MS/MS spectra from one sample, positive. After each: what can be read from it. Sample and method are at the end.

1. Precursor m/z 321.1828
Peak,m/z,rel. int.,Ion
1,150.0923,100,C9H12NO+ (loss of C8H13NO3)
2,196.0964,93,C10H14NO3+ (loss of C7H11NO)
3,303.1707,91,C17H23N2O3+ (loss of H2O)
4,168.1027,86,C9H14NO2+ (loss of C8H11NO2)
5,178.0871,78,C10H12NO2+ (loss of C7H13NO2)
6,275.1728,64,
7,108.0795,58,
8,293.1839,39,C16H25N2O3+ (loss of CO)
9,136.0758,35,C8H10NO+ (loss of C9H15NO3)
10,261.1612,29,C15H21N2O2+ (loss of C2H4O2)
11,199.1326,26,C11H19O3+ (loss of C6H6N2O)
12,169.1062,26,
13,126.0905,24,C7H12NO+ (loss of C10H13NO3)
14,233.1689,22,
15,86.0957,22,C5H12N+
16,95.0496,17,C6H7O+
17,127.0957,17,
18,294.1906,16,
Call: Ion C17H25N2O4+, likely [M+H]+ of C17H24N2O4; structure open. Elutes at 2.7 min.

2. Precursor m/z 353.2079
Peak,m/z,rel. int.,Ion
1,164.0709,100,C9H10NO2+ (loss of C9H19NO3)
2,136.0765,76,C8H10NO+
3,182.0806,66,C9H12NO3+ (loss of C9H17NO2)
4,142.0503,10,C6H8NO3+
5,126.0932,9,
6,241.1916,7,C13H25N2O2+ (loss of C5H4O3)
7,351.1575,7,
8,165.0791,6,
9,214.0194,6,
10,169.1081,5,
11,146.0992,5,
12,89.0629,5,
13,106.0727,5,
14,111.0415,5,
15,189.1340,5,
16,144.0765,5,
17,166.0841,5,
18,81.0713,4,
Call: Tentative composition C18H29N2O5+. Elutes at 2.6 min.

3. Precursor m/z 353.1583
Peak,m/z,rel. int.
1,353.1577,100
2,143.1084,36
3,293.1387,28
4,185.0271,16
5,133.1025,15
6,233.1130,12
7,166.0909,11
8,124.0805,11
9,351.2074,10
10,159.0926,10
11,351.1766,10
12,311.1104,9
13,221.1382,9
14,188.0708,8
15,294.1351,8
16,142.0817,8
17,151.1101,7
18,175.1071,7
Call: Neutral losses: C3H6 to 311.1104. Elutes at 2.9 min.

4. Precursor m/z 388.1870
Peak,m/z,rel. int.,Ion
1,388.1862,100,C20H26N3O5+ (precursor)
2,191.0692,28,C11H11O3+ (loss of C9H15N3O2)
3,133.0665,17,
4,112.0858,12,C5H10N3+
5,107.0499,5,C7H7O+
6,131.0507,5,
7,137.0618,4,
8,233.0959,4,C17H13O+ (loss of C3H13N3O4)
9,161.0711,4,C9H9N2O+
10,135.1180,4,
11,132.0993,3,
12,173.0614,3,
13,353.1446,3,
14,135.0518,3,
15,386.2249,3,
16,163.0732,3,
17,145.0772,2,
18,192.0692,2,
Call: Ion C20H26N3O5+, likely [M+H]+ of C20H25N3O5; structure open. A better scan would help confirm this. Elutes at 2.8 min.

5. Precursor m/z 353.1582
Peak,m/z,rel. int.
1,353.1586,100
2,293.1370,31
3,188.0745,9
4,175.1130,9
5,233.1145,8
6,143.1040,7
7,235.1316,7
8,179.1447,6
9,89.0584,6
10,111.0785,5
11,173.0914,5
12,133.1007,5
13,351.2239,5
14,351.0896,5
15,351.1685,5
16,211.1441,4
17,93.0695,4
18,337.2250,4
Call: Tentative composition C16H26NaO7+. A better scan would help confirm this. Elutes at 2.9 min.

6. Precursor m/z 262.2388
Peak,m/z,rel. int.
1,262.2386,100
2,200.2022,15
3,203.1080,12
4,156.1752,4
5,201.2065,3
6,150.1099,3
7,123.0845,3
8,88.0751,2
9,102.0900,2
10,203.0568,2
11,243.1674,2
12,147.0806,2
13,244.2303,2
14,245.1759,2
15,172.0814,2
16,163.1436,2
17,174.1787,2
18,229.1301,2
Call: Tentative composition C14H32NO3+. Elutes at 2.7 min.

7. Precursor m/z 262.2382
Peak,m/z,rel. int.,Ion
1,262.2381,100,C14H32NO3+ (precursor)
2,200.2018,17,C12H26NO+ (loss of C2H6O2)
3,244.2247,3,
4,201.2071,2,
5,102.0904,2,C5H12NO+ (loss of C9H20O2)
6,88.0741,2,
Call: [M+H]+ of C14H31NO3; best candidate, uncertain: 2-[2-(2-hydroxyethoxy)ethyl-octylamino]ethanol, CCCCCCCCN(CCO)CCOCCO. Likely class: Organonitrogen compounds. A better scan would help confirm this. Elutes at 2.7 min.
Ranked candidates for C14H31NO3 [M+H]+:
2-[2-(2-hydroxyethoxy)ethyl-octylamino]ethanol, CCCCCCCCN(CCO)CCOCCO: 70%
other: 30%

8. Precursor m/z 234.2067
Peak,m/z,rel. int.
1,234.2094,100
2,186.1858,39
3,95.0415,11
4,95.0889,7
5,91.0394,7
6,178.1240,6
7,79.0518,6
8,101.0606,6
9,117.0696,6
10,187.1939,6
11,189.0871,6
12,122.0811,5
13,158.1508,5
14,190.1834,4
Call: Small ions: 122.0811 C4H12NO3+, 91.0394 C3H7O3+. Formula candidates: C12H28NO3+ (score 0.45, explains 51%). Elutes at 2.8 min.

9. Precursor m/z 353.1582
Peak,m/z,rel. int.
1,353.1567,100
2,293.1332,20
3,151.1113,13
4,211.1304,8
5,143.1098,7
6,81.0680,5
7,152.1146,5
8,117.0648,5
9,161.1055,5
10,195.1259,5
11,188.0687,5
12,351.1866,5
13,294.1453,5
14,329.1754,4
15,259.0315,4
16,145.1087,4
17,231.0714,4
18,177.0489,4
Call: Composition C16H26NaO7+; not identified further. A better scan would help confirm this. Elutes at 2.9 min.

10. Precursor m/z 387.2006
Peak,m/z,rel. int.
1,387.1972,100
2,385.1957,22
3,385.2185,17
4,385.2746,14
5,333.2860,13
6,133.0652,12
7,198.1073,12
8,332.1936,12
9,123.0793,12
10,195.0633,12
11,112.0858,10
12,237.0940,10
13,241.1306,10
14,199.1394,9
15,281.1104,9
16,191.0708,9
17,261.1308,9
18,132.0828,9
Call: Tentative composition C17H32NaO8+. Another ion of the same compound would help confirm this. Elutes at 2.7 min.

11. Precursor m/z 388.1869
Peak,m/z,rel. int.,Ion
1,388.1873,100,C20H26N3O5+ (precursor)
2,112.0870,23,C5H10N3+
3,133.0657,17,C9H9O+
4,191.0708,17,C11H11O3+ (loss of C9H15N3O2)
5,192.0769,4,
6,233.0939,3,
7,163.0757,3,C10H11O2+
8,157.1014,3,C12H13+
9,148.0553,3,
10,265.0611,3,
11,204.0667,2,C11H10NO3+ (loss of C9H16N2O2)
12,107.0492,2,C7H7O+
13,137.0677,2,
14,207.0676,2,
15,148.1166,2,
16,149.0962,2,C10H13O+
17,167.0857,2,C13H11+
18,108.0518,2,
Call: Ion C20H26N3O5+, likely [M+H]+ of C20H25N3O5; structure open. Elutes at 2.8 min.

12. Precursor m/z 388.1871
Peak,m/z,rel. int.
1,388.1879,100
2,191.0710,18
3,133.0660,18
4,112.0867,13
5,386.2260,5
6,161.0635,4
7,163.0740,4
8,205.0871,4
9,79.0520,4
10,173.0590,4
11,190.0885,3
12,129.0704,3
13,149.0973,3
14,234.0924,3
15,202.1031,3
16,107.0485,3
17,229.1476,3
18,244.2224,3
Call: Tentative composition C20H26N3O5+. Elutes at 2.8 min.

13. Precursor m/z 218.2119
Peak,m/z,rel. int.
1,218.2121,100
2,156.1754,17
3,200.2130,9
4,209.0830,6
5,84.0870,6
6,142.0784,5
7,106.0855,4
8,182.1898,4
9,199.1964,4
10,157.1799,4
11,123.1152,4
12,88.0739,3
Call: Tentative composition C12H28NO2+. Elutes at 2.7 min.

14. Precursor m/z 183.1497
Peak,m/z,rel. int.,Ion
1,156.1385,100,C9H18NO+ (loss of HCN)
2,183.1500,56,C10H19N2O+ (precursor)
3,165.1294,22,
4,177.9782,12,
5,115.9770,12,
6,165.0946,12,
7,113.9638,11,
8,131.9740,10,
9,122.1068,8,
Call: Ion C10H19N2O+, likely [M+H]+ of C10H18N2O; structure open. A better scan would help confirm this. Elutes at 2.9 min.

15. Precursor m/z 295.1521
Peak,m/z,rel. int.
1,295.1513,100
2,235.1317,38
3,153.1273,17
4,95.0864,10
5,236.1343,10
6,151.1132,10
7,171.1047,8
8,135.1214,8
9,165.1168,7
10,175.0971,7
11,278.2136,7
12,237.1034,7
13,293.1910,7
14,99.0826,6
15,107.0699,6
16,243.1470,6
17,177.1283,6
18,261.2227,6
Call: Tentative composition C14H24NaO5+. Elutes at 3.0 min.

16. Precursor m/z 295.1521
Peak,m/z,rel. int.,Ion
1,295.1527,100,C14H24NaO5+ (precursor)
2,235.1294,34,C12H20NaO3+ (loss of C2H4O2)
3,153.1290,11,
4,135.1155,5,
5,95.0852,5,C7H11+
6,293.1308,4,
7,175.1132,4,
8,277.2220,4,
9,293.1948,4,
10,109.1009,3,C8H13+ (loss of C6H11NaO5)
11,97.0622,3,C4H10NaO+ (loss of C10H14O4)
12,236.1399,3,
13,237.1138,3,
14,221.9196,3,
15,135.0773,3,C7H12NaO+ (loss of C7H12O4)
16,133.0680,2,
17,133.1000,2,C10H13+ (loss of C4H11NaO5)
18,207.0842,2,
Call: Tentative composition C14H24NaO5+. A better scan would help confirm this. Elutes at 3.0 min.

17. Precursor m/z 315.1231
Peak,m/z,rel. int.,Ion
1,133.0643,100,C9H9O+ (loss of C9H10O4)
2,297.1099,43,
3,123.0448,31,C7H7O2+ (loss of C11H12O3)
4,145.0644,22,C10H9O+ (loss of C8H10O4)
5,107.0481,21,C7H7O+
6,149.0582,20,
7,279.0988,19,
8,298.1188,12,C18H18O4+•
9,165.0543,11,C9H9O3+ (loss of C9H10O2)
10,105.0700,9,C8H9+
11,155.0618,9,
12,313.2162,8,
13,128.0660,7,
14,161.0582,7,
15,159.0875,6,
16,269.1248,6,
17,122.1037,6,
18,205.1043,6,
Call: Ion C18H19O5+, likely [M+H]+ of C18H18O5; structure open. A better scan would help confirm this. Elutes at 2.8 min.
Ranked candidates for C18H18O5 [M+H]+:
6-Hydroxyenterolactone, O=C1OCC(Cc2cccc(O)c2)C1Cc1cc(O)ccc1O: 13%
5-Hydroxyenterolactone, O=C1OCC(Cc2cccc(O)c2)C1Cc1cc(O)cc(O)c1: 13%
4-Hydroxyenterolactone, O=C1OCC(Cc2cccc(O)c2)C1Cc1ccc(O)c(O)c1: 7%
2'-Hydroxyenterolactone, O=C1OCC(Cc2cccc(O)c2O)C1Cc1cccc(O)c1: 5%
4'-Hydroxyenterolactone, O=C1OCC(Cc2ccc(O)c(O)c2)C1Cc1cccc(O)c1: 4%
other: 58%

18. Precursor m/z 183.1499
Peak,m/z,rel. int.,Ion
1,156.1386,100,C9H18NO+ (loss of HCN)
2,107.0864,15,C8H11+ (loss of C2H8N2O)
3,93.0654,10,
4,131.9795,8,
5,85.0626,6,
6,143.9746,5,
Call: Tentative composition C10H19N2O+. Elutes at 3.0 min.

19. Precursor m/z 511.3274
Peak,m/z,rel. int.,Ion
1,457.2943,100,C28H41O5+ (loss of 3 H2O)
2,421.2726,87,C28H37O3+ (loss of H10O5)
3,439.2859,83,C28H39O4+ (loss of H8O4)
4,475.3033,71,C28H43O6+ (loss of 2 H2O)
5,511.3262,65,C28H47O8+ (precursor)
6,493.3121,49,
7,133.0860,46,
8,193.1026,37,
9,115.0743,36,C6H11O2+
10,127.0741,34,
11,458.2963,30,
12,89.0579,30,
13,403.2508,30,
14,99.0800,29,C6H11O+
15,157.1013,27,C12H13+
16,197.1176,27,C11H17O3+
17,223.1111,27,C16H15O+
18,109.1027,27,
Call: Tentative composition C28H47O8+. Elutes at 2.8 min.

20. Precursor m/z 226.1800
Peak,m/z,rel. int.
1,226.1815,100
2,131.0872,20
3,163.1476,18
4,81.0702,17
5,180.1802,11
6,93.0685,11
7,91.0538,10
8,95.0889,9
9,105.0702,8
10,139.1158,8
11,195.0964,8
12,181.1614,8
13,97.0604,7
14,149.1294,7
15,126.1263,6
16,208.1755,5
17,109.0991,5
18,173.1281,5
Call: Tentative composition C13H24NO2+. Elutes at 3.0 min.

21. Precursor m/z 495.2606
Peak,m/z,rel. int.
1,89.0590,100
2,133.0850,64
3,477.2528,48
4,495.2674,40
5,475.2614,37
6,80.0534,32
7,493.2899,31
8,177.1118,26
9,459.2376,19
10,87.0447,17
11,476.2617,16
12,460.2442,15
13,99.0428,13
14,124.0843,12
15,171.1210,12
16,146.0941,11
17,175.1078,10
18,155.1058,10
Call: Neutral losses: 2 H2O to 459.2376. Small ions: 89.0590 C4H9O2+, 87.0447 C4H7O2+. Commonly read as 89.0590 (polyethylene glycol unit), though other structures fit. Elutes at 2.6 min.

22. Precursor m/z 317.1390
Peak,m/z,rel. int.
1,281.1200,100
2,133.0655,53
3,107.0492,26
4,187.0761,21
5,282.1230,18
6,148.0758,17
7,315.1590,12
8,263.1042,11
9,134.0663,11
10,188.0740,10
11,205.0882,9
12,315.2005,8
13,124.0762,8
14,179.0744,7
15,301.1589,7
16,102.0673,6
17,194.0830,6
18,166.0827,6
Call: Tentative composition C18H21O5+. A better scan would help confirm this. Elutes at 2.6 min.

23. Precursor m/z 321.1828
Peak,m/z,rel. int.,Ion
1,168.1022,100,C9H14NO2+ (loss of C8H11NO2)
2,136.0760,69,C8H10NO+ (loss of C9H15NO3)
3,303.1722,63,C17H23N2O3+ (loss of H2O)
4,150.0910,59,C9H12NO+ (loss of C8H13NO3)
5,196.0981,59,C10H14NO3+ (loss of C7H11NO)
6,178.0860,43,C10H12NO2+ (loss of C7H13NO2)
7,108.0790,38,
8,321.1786,31,C17H25N2O4+ (precursor)
9,126.0928,23,
10,275.1784,23,
11,83.0851,21,C6H11+
12,166.0873,21,
13,293.1851,21,C16H25N2O3+ (loss of CO)
14,304.1807,16,
15,233.1669,16,
16,169.1040,14,
17,194.0840,14,
18,215.1268,14,C11H19O4+ (loss of C6H6N2)
Call: Ion C17H25N2O4+, likely [M+H]+ of C17H24N2O4; structure open. Elutes at 2.7 min.

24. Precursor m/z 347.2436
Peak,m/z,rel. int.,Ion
1,293.2116,100,C18H29O3+ (loss of 3 H2O)
2,275.2006,59,C18H27O2+ (loss of H8O4)
3,294.2235,22,
4,276.2029,19,
5,81.0693,18,C6H9+
6,311.2204,17,C18H31O4+ (loss of 2 H2O)
7,145.1007,14,C11H13+
8,79.0515,14,
9,85.0662,13,
10,105.0676,13,
11,95.0838,12,
12,149.1297,12,
13,345.2058,11,
14,91.0536,10,C7H7+
15,109.1014,10,C8H13+
16,135.1148,9,
17,179.1394,9,
18,137.0991,8,
Call: Ion C18H35O6+, likely [M+H]+ of C18H34O6; structure open. Elutes at 2.9 min.
Ranked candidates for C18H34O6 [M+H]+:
Phloionic acid, O=C(O)CCCCCCCC(O)C(O)CCCCCCCC(=O)O: 39%
CCCCCC(O)C(O)C1OC1C(O)CCCCCCCC(=O)O: 8%
other: 53%

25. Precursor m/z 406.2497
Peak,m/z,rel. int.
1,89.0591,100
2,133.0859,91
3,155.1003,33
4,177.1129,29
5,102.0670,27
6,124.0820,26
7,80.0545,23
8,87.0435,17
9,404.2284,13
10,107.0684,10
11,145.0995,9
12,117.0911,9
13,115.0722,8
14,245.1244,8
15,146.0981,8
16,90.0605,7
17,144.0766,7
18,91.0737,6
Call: Small ions: 89.0591 C4H9O2+, 87.0435 C4H7O2+. Commonly read as 89.0591 (polyethylene glycol unit), though other structures fit. Elutes at 2.6 min.

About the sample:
Species: Homo sapiens
Mass spectrometer: maXis
Method: maXis QTOF LC-MS
Study: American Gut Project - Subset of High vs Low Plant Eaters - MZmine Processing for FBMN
Tags: Metabolomics, Feature Based Molecular Networking
Repository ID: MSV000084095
